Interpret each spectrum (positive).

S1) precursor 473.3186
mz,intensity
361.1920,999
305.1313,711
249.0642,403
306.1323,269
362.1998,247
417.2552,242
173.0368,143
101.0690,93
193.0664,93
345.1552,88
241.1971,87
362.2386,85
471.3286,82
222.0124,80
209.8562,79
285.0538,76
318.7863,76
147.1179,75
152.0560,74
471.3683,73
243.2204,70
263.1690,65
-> C29H46O3P+; most likely C29H45O3P as [M+H]+. No structure assigned. Class: Benzene and substituted derivatives. It comes off at 9.8 min.
Peak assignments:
305.1313 = C17H22O3P+
361.1920 = C21H30O3P+
417.2552 = C25H38O3P+
Ranked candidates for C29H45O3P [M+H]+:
CC(C)(C)c1ccc(OP(C)(=O)Oc2ccc(C(C)(C)C)cc2C(C)(C)C)c(C(C)(C)C)c1, p=0.25
bis(2,4-ditert-butylphenyl) methyl phosphite, COP(Oc1ccc(C(C)(C)C)cc1C(C)(C)C)Oc1ccc(C(C)(C)C)cc1C(C)(C)C, p=0.14
Cc1cc(C(C)(C)C)c(OP(O)Oc2ccc(C(C)(C)C)cc2C(C)(C)C)c(C(C)(C)C)c1, p=0.11
other, p=0.50

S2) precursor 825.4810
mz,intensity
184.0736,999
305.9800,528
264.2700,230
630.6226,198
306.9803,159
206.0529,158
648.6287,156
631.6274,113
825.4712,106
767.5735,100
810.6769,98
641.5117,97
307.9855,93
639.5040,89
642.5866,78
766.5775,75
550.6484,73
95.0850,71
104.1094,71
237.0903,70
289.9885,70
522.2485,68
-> Fragments with one fitting formula: 95.0850 C7H11+. It comes off at 9.8 min.

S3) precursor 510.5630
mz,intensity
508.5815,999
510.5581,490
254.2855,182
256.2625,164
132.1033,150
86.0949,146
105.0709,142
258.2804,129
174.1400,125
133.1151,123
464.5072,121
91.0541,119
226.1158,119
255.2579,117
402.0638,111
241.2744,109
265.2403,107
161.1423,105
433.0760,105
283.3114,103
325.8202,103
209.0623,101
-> Fragments with one fitting formula: 91.0541 C7H7+, 86.0949 C5H12N+. It comes off at 10.0 min.

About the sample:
Species named by the depositors: Homo sapiens
Mass spectrometer: maXis
Preparation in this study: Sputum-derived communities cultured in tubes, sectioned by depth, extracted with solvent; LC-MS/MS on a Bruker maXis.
Treatment: tobramycin
Material: sputum culture section
Project: 3D WinCF Tubes
